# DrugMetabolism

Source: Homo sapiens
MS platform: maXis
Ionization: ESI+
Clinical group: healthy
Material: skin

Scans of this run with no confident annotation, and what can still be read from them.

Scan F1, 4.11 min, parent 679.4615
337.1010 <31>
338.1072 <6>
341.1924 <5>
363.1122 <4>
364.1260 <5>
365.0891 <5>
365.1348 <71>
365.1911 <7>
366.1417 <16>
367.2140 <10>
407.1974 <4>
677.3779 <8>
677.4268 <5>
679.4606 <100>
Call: Best ion formula, uncertain: C33H68NaO12+. This ion alone may not settle the call.

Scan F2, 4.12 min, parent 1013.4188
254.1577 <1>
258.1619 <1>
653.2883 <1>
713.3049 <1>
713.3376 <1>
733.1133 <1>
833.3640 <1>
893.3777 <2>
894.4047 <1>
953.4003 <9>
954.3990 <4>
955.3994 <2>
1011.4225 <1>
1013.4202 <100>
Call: Best ion formula, uncertain: C46H70NaO23+. A better scan would help confirm this.

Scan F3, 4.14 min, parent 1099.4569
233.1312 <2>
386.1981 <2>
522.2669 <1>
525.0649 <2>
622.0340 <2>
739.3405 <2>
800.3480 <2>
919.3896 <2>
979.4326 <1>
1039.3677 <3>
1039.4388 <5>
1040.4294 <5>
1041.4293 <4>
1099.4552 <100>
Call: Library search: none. No formula scored well. Neutral losses: C2H4O2 to 1039.4388, C6H12O6 to 919.3896.

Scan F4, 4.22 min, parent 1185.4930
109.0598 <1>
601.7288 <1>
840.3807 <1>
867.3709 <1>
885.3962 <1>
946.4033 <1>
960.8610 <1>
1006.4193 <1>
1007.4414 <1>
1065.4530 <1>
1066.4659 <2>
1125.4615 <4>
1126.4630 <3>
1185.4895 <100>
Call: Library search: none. No formula scored well. Neutral losses: C2H4O2 to 1125.4615.

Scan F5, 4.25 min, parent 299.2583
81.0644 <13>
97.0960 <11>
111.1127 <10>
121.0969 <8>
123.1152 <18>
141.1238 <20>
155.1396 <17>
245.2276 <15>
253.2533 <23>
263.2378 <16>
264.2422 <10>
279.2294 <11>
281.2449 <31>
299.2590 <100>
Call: Ion formula C18H35O3+; adduct and structure open.

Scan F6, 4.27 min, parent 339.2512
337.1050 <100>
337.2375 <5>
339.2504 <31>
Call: Best ion formula, uncertain: C18H36NaO4+. Some main peaks are unassigned, so the spectrum may be mixed.

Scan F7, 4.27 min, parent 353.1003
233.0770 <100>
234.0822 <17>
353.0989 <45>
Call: Best ion formula, uncertain: C18H18NaO6+.
Assigned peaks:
  233.0770 C11H14NaO4+
  353.0989 C18H18NaO6+ precursor
Structure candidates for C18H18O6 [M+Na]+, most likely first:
  O=C(OCCOCCOC(=O)c1ccccc1O)c1ccccc1 (in silico) 0.13
  not listed 0.87

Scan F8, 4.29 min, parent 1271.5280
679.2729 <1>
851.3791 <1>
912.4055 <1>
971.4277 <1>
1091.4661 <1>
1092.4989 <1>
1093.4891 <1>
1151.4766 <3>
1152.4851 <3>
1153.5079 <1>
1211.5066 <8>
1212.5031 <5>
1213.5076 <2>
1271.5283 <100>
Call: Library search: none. No formula scored well. Neutral losses: C2H4O2 to 1211.5066, C6H12O6 to 1091.4661.

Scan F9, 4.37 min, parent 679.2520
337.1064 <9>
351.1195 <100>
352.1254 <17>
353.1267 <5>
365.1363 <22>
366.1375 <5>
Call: Best ion formula, uncertain: C38H40NaO10+.

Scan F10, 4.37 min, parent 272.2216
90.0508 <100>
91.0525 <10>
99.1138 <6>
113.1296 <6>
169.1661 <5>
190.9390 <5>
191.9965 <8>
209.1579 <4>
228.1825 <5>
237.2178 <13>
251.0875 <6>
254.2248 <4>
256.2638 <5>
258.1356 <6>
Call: Best ion formula, uncertain: C15H30NO3+. Some main peaks are unassigned, so the spectrum may be mixed.

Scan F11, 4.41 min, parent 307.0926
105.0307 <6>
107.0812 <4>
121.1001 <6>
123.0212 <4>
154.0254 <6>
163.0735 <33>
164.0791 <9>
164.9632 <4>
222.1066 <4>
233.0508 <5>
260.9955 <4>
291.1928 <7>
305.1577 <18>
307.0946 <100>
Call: Best ion formula, uncertain: C17H16NaO4+. A better scan would help confirm this.
Assigned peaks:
  105.0307 C5H6NaO+
  121.1001 C9H13+
  307.0946 C17H16NaO4+ precursor
Structure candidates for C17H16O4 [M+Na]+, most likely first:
  CC(COC(=O)c1ccccc1)OC(=O)c1ccccc1 0.18
  3-benzoyloxypropyl benzoate, O=C(OCCCOC(=O)c1ccccc1)c1ccccc1 0.10
  not listed 0.72

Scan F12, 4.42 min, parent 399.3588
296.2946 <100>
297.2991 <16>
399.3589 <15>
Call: Likely pendecamaine, CCCCCCCCCCCCCCCC(=O)NCCC[N+](C)(C)CC(=O)[O-] or a close isomer (C23H46N2O3, [M+H]+). Class: Carboxylic acids and derivatives.
Assigned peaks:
  296.2946 C19H38NO+
  399.3589 C23H47N2O3+ precursor
Structure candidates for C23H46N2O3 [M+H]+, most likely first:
  pendecamaine, CCCCCCCCCCCCCCCC(=O)NCCC[N+](C)(C)CC(=O)[O-] 0.80
  not listed 0.20

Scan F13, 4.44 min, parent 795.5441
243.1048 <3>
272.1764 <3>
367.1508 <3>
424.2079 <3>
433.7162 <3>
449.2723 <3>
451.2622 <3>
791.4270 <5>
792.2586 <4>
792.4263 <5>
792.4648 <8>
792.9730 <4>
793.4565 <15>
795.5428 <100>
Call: Ion formula C39H80NaO14+; adduct and structure open. This ion alone may not settle the call.

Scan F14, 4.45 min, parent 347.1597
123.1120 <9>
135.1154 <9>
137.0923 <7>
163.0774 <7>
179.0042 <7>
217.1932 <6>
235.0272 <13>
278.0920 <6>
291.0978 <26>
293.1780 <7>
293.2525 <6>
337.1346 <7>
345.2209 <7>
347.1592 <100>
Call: Best ion formula, uncertain: C14H29NaO6P+. A better scan would help confirm this.

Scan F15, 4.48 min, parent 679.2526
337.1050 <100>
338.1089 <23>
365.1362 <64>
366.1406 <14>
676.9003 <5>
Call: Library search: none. Candidate ion formulas, none certain: C40H39O10+, score 0.26.

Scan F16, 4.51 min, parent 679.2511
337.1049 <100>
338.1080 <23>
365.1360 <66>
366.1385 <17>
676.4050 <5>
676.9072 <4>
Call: Best ion formula, uncertain: C38H40NaO10+. This ion alone may not settle the call.

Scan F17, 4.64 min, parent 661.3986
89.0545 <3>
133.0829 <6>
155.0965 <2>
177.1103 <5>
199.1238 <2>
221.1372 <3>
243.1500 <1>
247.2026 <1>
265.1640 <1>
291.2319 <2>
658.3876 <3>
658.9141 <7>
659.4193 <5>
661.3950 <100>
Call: Best ion formula, uncertain: C30H61O15+.

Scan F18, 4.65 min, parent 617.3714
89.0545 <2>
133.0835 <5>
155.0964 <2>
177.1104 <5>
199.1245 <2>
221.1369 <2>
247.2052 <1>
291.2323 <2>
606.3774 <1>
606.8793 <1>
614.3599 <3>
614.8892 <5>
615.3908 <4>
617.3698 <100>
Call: Best ion formula, uncertain: C28H57O14+. A better scan would help confirm this.

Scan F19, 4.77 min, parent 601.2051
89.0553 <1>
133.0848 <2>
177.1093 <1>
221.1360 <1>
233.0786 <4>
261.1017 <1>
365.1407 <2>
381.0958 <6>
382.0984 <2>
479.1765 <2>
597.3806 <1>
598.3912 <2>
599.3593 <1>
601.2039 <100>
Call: Best ion formula, uncertain: C25H38NaO15+. This spectrum alone may not be enough to confirm it.
Assigned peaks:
  133.0848 C6H13O3+
  221.1360 C10H21O5+
  381.0958 C12H22NaO12+
  601.2039 C25H38NaO15+ precursor

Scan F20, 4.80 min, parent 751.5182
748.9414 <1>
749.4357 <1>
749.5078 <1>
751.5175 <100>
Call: Ion formula C37H76NaO13+; adduct and structure open. This ion alone may not settle the call.

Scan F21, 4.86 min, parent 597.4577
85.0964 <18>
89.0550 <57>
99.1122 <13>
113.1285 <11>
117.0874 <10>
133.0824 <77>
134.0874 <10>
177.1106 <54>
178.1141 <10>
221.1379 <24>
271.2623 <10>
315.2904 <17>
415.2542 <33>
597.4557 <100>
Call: C31H65O10+; most likely C31H64O10 as [M+H]+. No structure assigned.

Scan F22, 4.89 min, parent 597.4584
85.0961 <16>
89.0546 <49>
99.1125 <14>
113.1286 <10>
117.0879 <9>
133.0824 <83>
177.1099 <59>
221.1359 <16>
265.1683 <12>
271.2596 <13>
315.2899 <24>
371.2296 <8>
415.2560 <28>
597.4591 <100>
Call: C31H65O10+; most likely C31H64O10 as [M+H]+. No structure assigned.

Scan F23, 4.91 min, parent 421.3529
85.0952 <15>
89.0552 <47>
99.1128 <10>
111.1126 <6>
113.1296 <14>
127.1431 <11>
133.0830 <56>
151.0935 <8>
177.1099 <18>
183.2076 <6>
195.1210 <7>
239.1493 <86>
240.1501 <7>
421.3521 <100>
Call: Ion formula C23H49O6+; adduct and structure open. A better scan would help confirm this.

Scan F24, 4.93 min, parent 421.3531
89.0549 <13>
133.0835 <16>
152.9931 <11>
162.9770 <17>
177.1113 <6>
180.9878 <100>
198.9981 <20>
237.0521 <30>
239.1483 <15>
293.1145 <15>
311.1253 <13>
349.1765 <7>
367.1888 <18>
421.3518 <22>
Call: Ion formula C23H49O6+; adduct and structure open. A better scan would help confirm this. Some main peaks are unassigned, so the spectrum may be mixed.

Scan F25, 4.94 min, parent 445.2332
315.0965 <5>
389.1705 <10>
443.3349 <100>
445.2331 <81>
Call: Best ion formula, uncertain: C20H39NaO7P+.

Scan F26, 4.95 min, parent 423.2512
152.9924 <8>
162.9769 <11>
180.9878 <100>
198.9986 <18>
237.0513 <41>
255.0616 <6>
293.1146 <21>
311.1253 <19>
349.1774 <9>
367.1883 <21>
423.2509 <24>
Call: [M+H]+ of C20H39O7P, probably dibutyl 2-dibutoxyphosphorylbutanedioate, CCCCOC(=O)CC(C(=O)OCCCC)P(=O)(OCCCC)OCCCC.
Assigned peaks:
  152.9924 C3H6O5P+
  162.9769 C4H4O5P+
  180.9878 C4H6O6P+
  198.9986 C4H8O7P+
  237.0513 C8H14O6P+
  255.0616 C8H16O7P+
  293.1146 C12H22O6P+
  311.1253 C12H24O7P+
  349.1774 C16H30O6P+
  367.1883 C16H32O7P+
  423.2509 C20H40O7P+ precursor
Structure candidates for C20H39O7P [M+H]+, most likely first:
  dibutyl 2-dibutoxyphosphorylbutanedioate, CCCCOC(=O)CC(C(=O)OCCCC)P(=O)(OCCCC)OCCCC 0.76
  not listed 0.24

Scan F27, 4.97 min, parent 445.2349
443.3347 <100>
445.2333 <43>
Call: Ion formula C20H39NaO7P+; adduct and structure open. This ion alone may not settle the call. Some main peaks are unassigned, so the spectrum may be mixed.

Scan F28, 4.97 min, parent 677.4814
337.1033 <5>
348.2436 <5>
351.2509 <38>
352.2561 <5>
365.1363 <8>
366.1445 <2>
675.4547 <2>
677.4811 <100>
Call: C34H70NaO11+; most likely C34H70O11 as [M+Na]+. No structure assigned. Class: Organooxygen compounds. This ion alone may not settle the call.

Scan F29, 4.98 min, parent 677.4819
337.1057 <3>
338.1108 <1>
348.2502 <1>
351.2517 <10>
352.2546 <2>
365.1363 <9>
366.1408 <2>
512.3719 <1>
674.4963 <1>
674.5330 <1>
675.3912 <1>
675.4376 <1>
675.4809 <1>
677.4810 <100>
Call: Best ion formula, uncertain: C34H70NaO11+. This ion alone may not settle the call.
